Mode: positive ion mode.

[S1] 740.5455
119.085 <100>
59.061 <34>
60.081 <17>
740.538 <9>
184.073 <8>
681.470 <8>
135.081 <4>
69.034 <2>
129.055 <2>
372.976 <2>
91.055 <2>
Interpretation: Low-mass fragments fit 119.085 C9H11+, 60.081 C3H10N+, 59.061 C2H7N2+. Retention 8.1 min.

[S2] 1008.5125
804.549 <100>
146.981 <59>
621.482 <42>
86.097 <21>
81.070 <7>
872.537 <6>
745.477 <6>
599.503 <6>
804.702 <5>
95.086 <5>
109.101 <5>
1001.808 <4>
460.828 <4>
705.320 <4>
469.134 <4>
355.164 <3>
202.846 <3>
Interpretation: Low-mass fragments fit 95.086 C7H11+, 86.097 C5H12N+, 81.070 C6H9+. Retention 9.0 min.

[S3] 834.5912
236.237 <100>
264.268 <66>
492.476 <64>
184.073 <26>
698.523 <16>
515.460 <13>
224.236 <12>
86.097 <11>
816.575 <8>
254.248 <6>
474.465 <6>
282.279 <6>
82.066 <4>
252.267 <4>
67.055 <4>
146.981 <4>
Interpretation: Composition C44H84NO13+; not identified further. Retention 8.2 min.

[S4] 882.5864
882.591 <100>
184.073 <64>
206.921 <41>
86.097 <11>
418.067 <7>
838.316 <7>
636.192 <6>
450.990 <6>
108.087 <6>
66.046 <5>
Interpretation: Best ion formula, uncertain: C48H85NO11P+. This scan alone may not settle the call. Retention 8.4 min.
Peak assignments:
  86.097 C5H12N+
  184.073 C5H15NO4P+
  882.591 precursor
Possible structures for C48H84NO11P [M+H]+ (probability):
  0.09 PC(PGF2alpha/20:3(5Z,8Z,11Z)), CCCCCCCCC=CCC=CCC=CCCCC(=O)OC(COC(=O)CCCC=CCC1C(O)CC(O)C1C=CC(O)CCCCC)COP(=O)([O-])OCC[N+](C)(C)C
  0.91 not listed

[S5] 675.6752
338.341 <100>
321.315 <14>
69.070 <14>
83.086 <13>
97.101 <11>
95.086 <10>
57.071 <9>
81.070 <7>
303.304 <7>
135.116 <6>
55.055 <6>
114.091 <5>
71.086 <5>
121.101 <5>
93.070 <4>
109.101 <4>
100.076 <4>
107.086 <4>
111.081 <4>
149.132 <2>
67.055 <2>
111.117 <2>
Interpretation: Composition C44H87N2O2+; not identified further. Retention 4.9 min.

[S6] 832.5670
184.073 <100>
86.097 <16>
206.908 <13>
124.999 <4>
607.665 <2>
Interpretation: Best ion formula, uncertain: C44H83NO11P+. Retention 7.6 min.
Peak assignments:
  86.097 C5H12N+
  184.073 C5H15NO4P+

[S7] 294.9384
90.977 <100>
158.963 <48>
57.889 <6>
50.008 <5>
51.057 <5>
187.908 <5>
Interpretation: Likely inorganic or metal-containing ion. Retention 4.9 min.

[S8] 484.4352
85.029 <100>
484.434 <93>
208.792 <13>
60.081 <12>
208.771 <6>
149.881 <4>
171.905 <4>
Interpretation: Best ion formula, uncertain: C29H58NO4+. Retention 4.6 min.
Peak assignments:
  60.081 C3H10N+
  85.029 C4H5O2+
  484.434 precursor

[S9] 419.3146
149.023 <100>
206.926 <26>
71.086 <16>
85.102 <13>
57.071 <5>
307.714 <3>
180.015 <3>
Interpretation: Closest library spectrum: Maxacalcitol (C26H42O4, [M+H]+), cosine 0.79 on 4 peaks; too weak to name it. Formula candidates: C26H43O4+ (score 0.82, explains 70%). Top candidate: [M+H]+ of C26H42O4. If C26H43O4+: assigned ions: 149.023 C8H5O3+, 85.102 C6H13+, 71.086 C5H11+, 57.071 C4H9+. Retention 5.7 min.

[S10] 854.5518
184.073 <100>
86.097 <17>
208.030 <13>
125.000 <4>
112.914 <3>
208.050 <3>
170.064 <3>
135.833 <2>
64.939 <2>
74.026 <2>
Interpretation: Tentatively the lipid PC 38:6;O3 (C46H80NO11P, [M+H]+). Retention 7.0 min.
Peak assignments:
  86.097 C5H12N+
  125.000 C2H6O4P+
  184.073 C5H15NO4P+

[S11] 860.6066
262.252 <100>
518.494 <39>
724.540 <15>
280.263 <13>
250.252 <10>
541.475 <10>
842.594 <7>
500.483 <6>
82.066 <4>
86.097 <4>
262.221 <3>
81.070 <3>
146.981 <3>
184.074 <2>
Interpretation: Tentatively the lipid Hex2Cer 34:2;O2 (C46H85NO13, [M+H]+). Retention 8.4 min.
Peak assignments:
  262.252 C18H32N+
  280.263 C18H34NO+
  500.483 C34H62NO+
  518.494 C34H64NO2+

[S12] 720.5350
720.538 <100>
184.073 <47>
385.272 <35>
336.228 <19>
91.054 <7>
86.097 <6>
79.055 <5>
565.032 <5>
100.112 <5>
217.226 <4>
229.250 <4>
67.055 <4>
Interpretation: Formula candidates: C40H75NNaO8+ (score 0.14, explains 76%). Low-mass fragments fit 91.054 C7H7+, 86.097 C5H12N+, 79.055 C6H7+, 67.055 C5H7+. Retention 9.0 min.

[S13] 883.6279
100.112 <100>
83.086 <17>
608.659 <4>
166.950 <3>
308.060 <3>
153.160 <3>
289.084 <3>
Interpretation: Low-mass fragments fit 100.112 C6H14N+, 83.086 C6H11+. Retention 4.5 min.

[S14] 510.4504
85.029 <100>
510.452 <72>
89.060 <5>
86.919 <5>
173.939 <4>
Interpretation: Best ion formula, uncertain: C31H60NO4+. Likely class: Fatty Acyls. Retention 4.6 min.
Peak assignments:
  85.029 C4H5O2+
  510.452 precursor

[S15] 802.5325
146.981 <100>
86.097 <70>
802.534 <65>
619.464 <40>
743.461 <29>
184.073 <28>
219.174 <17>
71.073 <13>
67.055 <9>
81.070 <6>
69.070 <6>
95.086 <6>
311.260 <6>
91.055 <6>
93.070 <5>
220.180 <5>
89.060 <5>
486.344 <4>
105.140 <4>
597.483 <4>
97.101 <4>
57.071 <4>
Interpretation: Composition C44H78NNaO8P+; not identified further. Retention 8.2 min.
Peak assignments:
  67.055 C5H7+
  69.070 C5H9+
  81.070 C6H9+
  86.097 C5H12N+
  91.055 C7H7+
  93.070 C7H9+
  95.086 C7H11+
  146.981 C2H5NaO4P+
  219.174 C15H23O+
  743.461 C41H69NaO8P+ (loss of C3H9N)
  802.534 precursor

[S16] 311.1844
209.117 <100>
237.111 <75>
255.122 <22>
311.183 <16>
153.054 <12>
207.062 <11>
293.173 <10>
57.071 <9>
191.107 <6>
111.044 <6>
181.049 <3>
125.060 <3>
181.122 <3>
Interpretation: Composition C17H27O5+; not identified further. This scan alone may not settle the call. Retention 5.0 min.

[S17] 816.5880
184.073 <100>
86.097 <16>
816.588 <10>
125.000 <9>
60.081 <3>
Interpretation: Best ion formula, uncertain: C46H84NNaO7P+. Retention 9.1 min.
Peak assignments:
  86.097 C5H12N+
  816.588 precursor

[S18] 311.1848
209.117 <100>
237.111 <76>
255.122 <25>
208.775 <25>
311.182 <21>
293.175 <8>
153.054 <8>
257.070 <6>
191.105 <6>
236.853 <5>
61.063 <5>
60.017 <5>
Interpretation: Best ion formula, uncertain: C17H27O5+. The call may need more than this one scan. Retention 6.4 min.
Peak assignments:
  153.054 C8H9O3+ (loss of C9H18O2)
  209.117 C12H17O3+ (loss of C5H10O2)
  255.122 C13H19O5+ (loss of C4H8)
  293.175 C17H25O4+ (loss of H2O)
  311.182 precursor

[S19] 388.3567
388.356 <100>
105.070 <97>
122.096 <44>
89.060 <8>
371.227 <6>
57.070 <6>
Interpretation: Tentatively N-(2-phenylethyl)octadecanamide, CCCCCCCCCCCCCCCCCC(=O)NCCc1ccccc1 or a related isomer (C26H45NO, [M+H]+). The candidate was generated in silico. Retention 5.1 min.
Peak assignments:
  57.070 C4H9+
  105.070 C8H9+
  122.096 C8H12N+
  388.356 precursor
Possible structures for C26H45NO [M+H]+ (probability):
  0.67 N-(2-phenylethyl)octadecanamide, CCCCCCCCCCCCCCCCCC(=O)NCCc1ccccc1 (in silico)
  0.33 not listed

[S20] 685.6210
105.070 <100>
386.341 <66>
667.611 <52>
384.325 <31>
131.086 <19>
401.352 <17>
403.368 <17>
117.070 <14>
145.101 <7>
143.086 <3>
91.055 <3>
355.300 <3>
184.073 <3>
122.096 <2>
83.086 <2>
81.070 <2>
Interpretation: C44H81N2O3+; most likely C44H80N2O3 as [M+H]+. No structure assigned. Retention 9.1 min.
Peak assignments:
  105.070 C8H9+
  117.070 C9H9+
  131.086 C10H11+
  145.101 C11H13+
  384.325 C26H42NO+
  401.352 C26H45N2O+
  403.368 C26H47N2O+
Possible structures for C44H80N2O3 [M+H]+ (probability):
  0.30 CCCCCCCCCCCCCCCCCC(=O)NCc1cccc(CNC(=O)CCCCCCCCCCC(O)CCCCCC)c1
  0.70 not listed

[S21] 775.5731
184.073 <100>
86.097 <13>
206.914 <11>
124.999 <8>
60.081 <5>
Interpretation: C45H80N2O6P+; most likely C45H79N2O6P as [M+H]+. No structure assigned. Retention 7.9 min.
Peak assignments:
  60.081 C3H10N+
  86.097 C5H12N+
  124.999 C2H6O4P+
  184.073 C5H15NO4P+

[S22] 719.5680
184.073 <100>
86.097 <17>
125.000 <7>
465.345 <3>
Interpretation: C39H80N2O7P+; most likely C39H79N2O7P as [M+H]+. No structure assigned. Retention 7.3 min.
Peak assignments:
  86.097 C5H12N+
  125.000 C2H6O4P+
  184.073 C5H15NO4P+

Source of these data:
Species: Homo sapiens
Mass spectrometer: Q-Exactive HF
Run details: time: before training; treatment: before mindfulness training (control)
Data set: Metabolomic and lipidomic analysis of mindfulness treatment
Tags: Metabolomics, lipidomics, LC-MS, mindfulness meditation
